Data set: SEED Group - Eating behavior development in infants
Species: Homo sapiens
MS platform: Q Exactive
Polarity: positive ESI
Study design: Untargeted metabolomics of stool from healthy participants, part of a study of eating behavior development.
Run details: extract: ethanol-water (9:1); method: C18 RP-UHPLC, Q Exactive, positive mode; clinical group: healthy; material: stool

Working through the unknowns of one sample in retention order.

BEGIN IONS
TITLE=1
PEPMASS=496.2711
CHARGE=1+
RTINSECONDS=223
87.0441 22 C4H7O2+
89.0597 100
126.0219 50 C2H8NO3S+
133.0859 41
227.1432 27 C16H19O+
317.2261 34 C24H29+ loss of C2H13NO6S
335.2366 94 C24H31O+ loss of C2H11NO5S
353.2477 27 C24H33O2+ loss of C2H9NO4S
460.2514 23 C26H38NO4S+ loss of 2 H2O
478.2616 26 C26H40NO5S+ loss of H2O
END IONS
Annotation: [M+H-H2O]+ of C26H43NO7S; a weak lead is 7-oxo-taurodeoxycholate, CC(CCC(=O)NCCS(=O)(=O)O)C1CCC2C3C(=O)CC4CC(O)CCC4(C)C3CC(O)C12C or something close to it. Likely class: Steroids and steroid derivatives. Confidence 0.50.
Possible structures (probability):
- 7-oxo-taurodeoxycholate, CC(CCC(=O)NCCS(=O)(=O)O)C1CCC2C3C(=O)CC4CC(O)CCC4(C)C3CC(O)C12C as [M+H-H2O]+ 10%
- CC(CCC(=O)NCCS(=O)(=O)O)C1CCC2C3C=CC4CC(=O)CCC4(C)C3CC(O)C12C as [M+H]+ (in silico) 6%
- not listed 84%

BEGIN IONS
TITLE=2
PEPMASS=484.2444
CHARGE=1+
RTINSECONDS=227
70.0654 4
81.0700 3
87.0441 4
89.0597 25
133.0859 12
177.1120 3
359.1604 100 C19H23N2O5+ loss of C7H11NO
360.1641 7
456.1629 4
484.2439 6 C26H34N3O6+ (precursor)
END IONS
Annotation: Tentative composition C26H34N3O6+. Confidence 0.80.

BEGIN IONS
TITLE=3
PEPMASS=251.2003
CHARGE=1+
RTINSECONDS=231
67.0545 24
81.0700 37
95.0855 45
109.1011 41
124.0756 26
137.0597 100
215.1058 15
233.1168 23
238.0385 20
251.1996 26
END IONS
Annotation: Fragments with one fitting formula: 109.1011 C8H13+, 95.0855 C7H11+, 81.0700 C6H9+, 67.0545 C5H7+.

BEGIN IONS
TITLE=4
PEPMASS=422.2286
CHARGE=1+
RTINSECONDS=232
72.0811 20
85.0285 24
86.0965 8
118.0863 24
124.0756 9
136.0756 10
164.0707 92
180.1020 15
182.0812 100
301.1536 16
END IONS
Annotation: Fragments with one fitting formula: 136.0756 C8H10NO+, 124.0756 C7H10NO+, 118.0863 C5H12NO2+, 86.0965 C5H12N+, 85.0285 C4H5O2+, 72.0811 C4H10N+. Formula candidates: C21H32N3O6+ 0.49.

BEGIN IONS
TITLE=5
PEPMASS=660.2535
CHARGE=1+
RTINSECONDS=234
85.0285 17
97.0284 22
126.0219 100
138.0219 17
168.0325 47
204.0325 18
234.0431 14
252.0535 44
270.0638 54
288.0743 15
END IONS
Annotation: Fragments with one fitting formula: 97.0284 C5H5O2+, 85.0285 C4H5O2+.

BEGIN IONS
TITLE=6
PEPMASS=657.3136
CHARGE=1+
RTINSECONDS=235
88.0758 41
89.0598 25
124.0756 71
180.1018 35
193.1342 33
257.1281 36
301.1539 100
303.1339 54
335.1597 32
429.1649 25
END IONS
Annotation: Fragments with one fitting formula: 124.0756 C7H10NO+, 89.0598 C4H9O2+, 88.0758 C4H10NO+. Possible markers: 89.0598 (polyethylene glycol unit).

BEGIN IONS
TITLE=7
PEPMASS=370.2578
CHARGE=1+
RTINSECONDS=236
81.0700 29 C6H9+
89.0597 32
95.0855 29 C7H11+
112.1121 39 C7H14N+
145.1012 31 C11H13+
157.1013 29 C12H13+
158.1176 90 C8H16NO2+
230.1387 37 C11H20NO4+ loss of C9H16O
353.2478 100
370.2596 82 C20H36NO5+ (precursor)
END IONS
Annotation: Tentative composition C20H36NO5+. Confidence 0.79.

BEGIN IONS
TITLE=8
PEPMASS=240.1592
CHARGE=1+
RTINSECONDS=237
71.0858 15 C5H11+ loss of C8H11NO3
81.0701 17 C6H9+ loss of C7H13NO3
85.0285 16 C4H5O2+ loss of C9H17NO
89.0597 49
95.0855 18 C7H11+ loss of C6H11NO3
133.0858 18
142.0863 61 C7H12NO2+ loss of C6H10O
194.1538 25 C12H20NO+ loss of CH2O2
223.1157 13
240.1593 100 C13H22NO3+ (precursor)
END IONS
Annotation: C13H22NO3+; most likely C13H21NO3 as [M+H]+. No structure assigned. Confidence 0.82.

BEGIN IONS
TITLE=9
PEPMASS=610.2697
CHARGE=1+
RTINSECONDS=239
76.0395 63 C2H6NO2+
85.0285 81 C4H5O2+
97.0284 78 C5H5O2+
118.0498 62 C4H8NO3+
127.0389 41 C6H7O3+
145.0496 38 C6H9O4+
147.1169 41 C11H15+
193.1223 62 C12H17O2+
202.0709 100 C8H12NO5+
220.0817 90 C8H14NO6+
END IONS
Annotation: C26H44NO15+; most likely C26H43NO15 as [M+H]+. No structure assigned. Confidence 0.86.

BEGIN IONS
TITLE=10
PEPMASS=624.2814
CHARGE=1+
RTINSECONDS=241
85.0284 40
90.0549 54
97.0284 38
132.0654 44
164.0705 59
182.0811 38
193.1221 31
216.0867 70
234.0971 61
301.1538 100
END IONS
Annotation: Fragments with one fitting formula: 132.0654 C5H10NO3+, 97.0284 C5H5O2+, 90.0549 C3H8NO2+, 85.0284 C4H5O2+.

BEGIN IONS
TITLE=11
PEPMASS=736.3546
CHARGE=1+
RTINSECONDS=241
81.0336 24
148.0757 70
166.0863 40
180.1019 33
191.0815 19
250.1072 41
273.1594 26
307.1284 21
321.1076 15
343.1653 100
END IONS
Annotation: Fragments with one fitting formula: 81.0336 C5H5O+.

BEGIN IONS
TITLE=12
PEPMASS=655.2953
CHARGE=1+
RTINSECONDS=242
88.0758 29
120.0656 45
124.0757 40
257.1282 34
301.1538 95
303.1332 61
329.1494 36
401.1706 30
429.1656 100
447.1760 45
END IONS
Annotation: Fragments with one fitting formula: 124.0757 C7H10NO+, 120.0656 C4H10NO3+, 88.0758 C4H10NO+.

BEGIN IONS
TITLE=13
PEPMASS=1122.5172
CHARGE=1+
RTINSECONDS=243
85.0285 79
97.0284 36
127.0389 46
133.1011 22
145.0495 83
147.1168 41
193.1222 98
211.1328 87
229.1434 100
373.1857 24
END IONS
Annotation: Fragments with one fitting formula: 147.1168 C11H15+, 133.1011 C10H13+, 127.0389 C6H7O3+, 97.0284 C5H5O2+, 85.0285 C4H5O2+.

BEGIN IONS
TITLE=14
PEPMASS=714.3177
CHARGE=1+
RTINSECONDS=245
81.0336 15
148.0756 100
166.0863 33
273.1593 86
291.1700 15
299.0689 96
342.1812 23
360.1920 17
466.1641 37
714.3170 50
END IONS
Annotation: Fragments with one fitting formula: 81.0336 C5H5O+.

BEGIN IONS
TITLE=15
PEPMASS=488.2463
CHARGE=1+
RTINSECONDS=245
81.0700 7 C6H9+
95.0855 7 C7H11+
107.0855 5 C8H11+
109.1012 6 C8H13+
126.0372 25 C6H8NS+
133.1011 6 C10H13+
172.0427 28 C7H10NO2S+
311.2000 8 C21H27O2+ loss of C6H11NO3S
470.2357 7 C27H36NO4S+ loss of H2O
488.2464 100 C27H38NO5S+ (precursor)
END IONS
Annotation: Tentative composition C27H38NO5S+. Confidence 0.53.

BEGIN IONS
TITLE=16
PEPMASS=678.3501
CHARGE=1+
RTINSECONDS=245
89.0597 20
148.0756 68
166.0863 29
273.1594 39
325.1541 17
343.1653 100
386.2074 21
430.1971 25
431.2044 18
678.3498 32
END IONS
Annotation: Fragments with one fitting formula: 89.0597 C4H9O2+. Possible markers: 89.0597 (polyethylene glycol unit).

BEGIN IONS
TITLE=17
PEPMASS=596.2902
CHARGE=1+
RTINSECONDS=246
62.0604 44 C2H8NO+
85.0285 73 C4H5O2+
86.0601 58 C4H8NO+
89.0597 40 C4H9O2+
97.0284 58 C5H5O2+
104.0705 73 C4H10NO2+
188.0917 81 C8H14NO4+
193.1223 51 C12H17O2+
206.1023 100 C8H16NO5+
224.1129 46 C8H18NO6+
END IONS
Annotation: Tentative composition C26H46NO14+. Confidence 0.69.

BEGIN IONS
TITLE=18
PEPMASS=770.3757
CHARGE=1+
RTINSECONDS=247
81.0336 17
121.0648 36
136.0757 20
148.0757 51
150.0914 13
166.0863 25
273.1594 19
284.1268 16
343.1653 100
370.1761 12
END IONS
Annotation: Fragments with one fitting formula: 150.0914 C9H12NO+, 136.0757 C8H10NO+, 121.0648 C8H9O+, 81.0336 C5H5O+. Possible markers: 136.0757 (tyrosine immonium).

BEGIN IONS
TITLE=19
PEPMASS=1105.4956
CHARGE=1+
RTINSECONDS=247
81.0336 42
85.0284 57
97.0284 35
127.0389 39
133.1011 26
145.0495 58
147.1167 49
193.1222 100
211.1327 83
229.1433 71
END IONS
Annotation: Fragments with one fitting formula: 147.1167 C11H15+, 133.1011 C10H13+, 127.0389 C6H7O3+, 97.0284 C5H5O2+, 85.0284 C4H5O2+, 81.0336 C5H5O+.

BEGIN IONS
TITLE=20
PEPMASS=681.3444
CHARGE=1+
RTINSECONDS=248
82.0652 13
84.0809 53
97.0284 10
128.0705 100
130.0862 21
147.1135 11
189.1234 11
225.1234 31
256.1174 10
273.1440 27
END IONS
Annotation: Fragments with one fitting formula: 130.0862 C6H12NO2+, 128.0705 C6H10NO2+, 97.0284 C5H5O2+, 84.0809 C5H10N+, 82.0652 C5H8N+. Possible markers: 84.0809 (lysine or pipecolate immonium). Formula candidates: C30H53N2O15+ 0.15.

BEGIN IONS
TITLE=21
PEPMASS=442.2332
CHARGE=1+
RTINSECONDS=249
59.0496 100 C3H7O+
117.0909 38 C6H13O2+
124.0756 30 C7H10NO+
138.0913 81 C8H12NO+
168.0655 26 C8H10NO3+
175.1328 13 C9H19O3+
245.1284 9 C14H17N2O2+ loss of C10H15NO3
260.1277 18 C15H18NO3+ loss of C9H14N2O2
301.1538 53 C17H21N2O3+ loss of C7H11NO2
305.1487 94 C16H21N2O4+ loss of C8H11NO
END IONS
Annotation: C24H32N3O5+; most likely C24H31N3O5 as [M+H]+. No structure assigned. Confidence 0.76.

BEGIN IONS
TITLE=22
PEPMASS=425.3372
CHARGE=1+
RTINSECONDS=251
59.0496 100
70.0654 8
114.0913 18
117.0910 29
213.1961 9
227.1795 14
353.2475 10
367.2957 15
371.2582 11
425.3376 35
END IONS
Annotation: Formula candidates: C24H45N2O4+ 0.56. If right, neutral C24H44N2O4, [M+H]+. If C24H45N2O4+: fragment formulas: 367.2957 C21H39N2O3+, 227.1795 C17H23+, 213.1961 C12H25N2O+, 117.0910 C6H13O2+, 114.0913 C6H12NO+, 70.0654 C4H8N+, 59.0496 C3H7O+.

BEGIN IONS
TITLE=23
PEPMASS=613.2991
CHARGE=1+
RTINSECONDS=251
124.0755 16 C7H10NO+
180.1019 92 C10H14NO2+
181.1053 81 C6H14N4NaO+
182.1077 38
202.0838 25 C10H13NNaO2+
304.1728 23 C12H27NNaO6+
305.1755 26
321.1572 17
365.1474 100 C19H22N2NaO4+
613.2945 20 C33H42N4NaO6+ (precursor)
END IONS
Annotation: Tentative composition C33H42N4NaO6+. This spectrum alone may not be enough to confirm it. Confidence 0.58.

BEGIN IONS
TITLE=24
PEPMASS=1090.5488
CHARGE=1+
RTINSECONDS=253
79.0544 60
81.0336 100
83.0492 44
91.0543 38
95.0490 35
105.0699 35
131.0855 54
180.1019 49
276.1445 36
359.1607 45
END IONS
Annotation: Fragments with one fitting formula: 131.0855 C10H11+, 105.0699 C8H9+, 95.0490 C6H7O+, 91.0543 C7H7+, 83.0492 C5H7O+, 81.0336 C5H5O+, 79.0544 C6H7+. Possible markers: 91.0543 (benzyl or tropylium).

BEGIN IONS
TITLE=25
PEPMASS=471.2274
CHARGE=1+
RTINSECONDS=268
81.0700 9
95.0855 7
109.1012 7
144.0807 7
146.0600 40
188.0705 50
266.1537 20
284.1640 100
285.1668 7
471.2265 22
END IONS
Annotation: Fragments with one fitting formula: 144.0807 C10H10N+, 109.1012 C8H13+, 95.0855 C7H11+, 81.0700 C6H9+. Formula candidates: C29H31N2O4+ 0.44.

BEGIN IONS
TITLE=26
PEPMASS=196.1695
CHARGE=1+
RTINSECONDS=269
79.0544 6 C6H7+ loss of C6H15NO
81.0700 4 C6H9+ loss of C6H13NO
89.0597 4
93.0699 11 C7H9+ loss of C5H13NO
98.0964 7 C6H12N+ loss of C6H10O
107.0855 4 C8H11+ loss of C4H11NO
121.0648 3
126.1277 3 C8H16N+ loss of C4H6O
135.1168 11 C10H15+ loss of C2H7NO
196.1696 100 C12H22NO+ (precursor)
END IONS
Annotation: Tentative composition C12H22NO+. Confidence 0.80.
Possible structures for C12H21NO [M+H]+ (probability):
- Calyxamine B, CC(=O)C=C1CC(C)(C)NC(C)(C)C1 10%
- CC12CCC(CC1=CC(N)O)C2(C)C 6%
- 5,5,8a-trimethyl-1,2,3,6,7,8-hexahydroisoquinolin-6-ol, CC12CCC(O)C(C)(C)C1=CCNC2 6%
- not listed 78%

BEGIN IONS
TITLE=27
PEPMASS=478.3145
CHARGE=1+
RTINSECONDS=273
81.0700 11 C6H9+
93.0699 5 C7H9+
95.0856 8 C7H11+
106.0499 13 C3H8NO3+
109.1012 7 C8H13+
136.0618 27
165.0910 5 C10H13O2+
346.2381 8 C21H32NO3+ loss of C6H12O3
460.3066 19 C27H42NO5+ loss of H2O
478.3166 100 C27H44NO6+ (precursor)
END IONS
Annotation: Tentative composition C27H44NO6+. Confidence 0.55.

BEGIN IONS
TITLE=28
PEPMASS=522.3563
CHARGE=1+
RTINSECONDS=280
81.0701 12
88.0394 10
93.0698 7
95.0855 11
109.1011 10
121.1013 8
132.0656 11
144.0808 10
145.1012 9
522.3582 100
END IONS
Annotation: Formula candidates: C33H48NO4+ 0.70; C26H53NO7P+ 0.14. If C33H48NO4+: peaks explained: 145.1012 C11H13+, 144.0808 C10H10N+, 132.0656 C5H10NO3+, 109.1011 C8H13+, 95.0855 C7H11+, 93.0698 C7H9+, 88.0394 C3H6NO2+, 81.0701 C6H9+. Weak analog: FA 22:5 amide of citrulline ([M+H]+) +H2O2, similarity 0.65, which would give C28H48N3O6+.

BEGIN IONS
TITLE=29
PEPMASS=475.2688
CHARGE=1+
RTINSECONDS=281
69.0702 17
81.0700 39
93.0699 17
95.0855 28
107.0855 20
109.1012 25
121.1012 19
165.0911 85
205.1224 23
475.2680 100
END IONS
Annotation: Fragments with one fitting formula: 109.1012 C8H13+, 107.0855 C8H11+, 95.0855 C7H11+, 93.0699 C7H9+, 81.0700 C6H9+, 69.0702 C5H9+.

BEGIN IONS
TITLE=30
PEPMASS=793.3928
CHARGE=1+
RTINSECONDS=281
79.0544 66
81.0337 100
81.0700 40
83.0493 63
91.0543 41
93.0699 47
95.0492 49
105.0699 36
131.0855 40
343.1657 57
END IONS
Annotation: Fragments with one fitting formula: 131.0855 C10H11+, 105.0699 C8H9+, 95.0492 C6H7O+, 93.0699 C7H9+, 91.0543 C7H7+, 83.0493 C5H7O+, 81.0700 C6H9+, 81.0337 C5H5O+, 79.0544 C6H7+. Possible markers: 91.0543 (benzyl or tropylium).
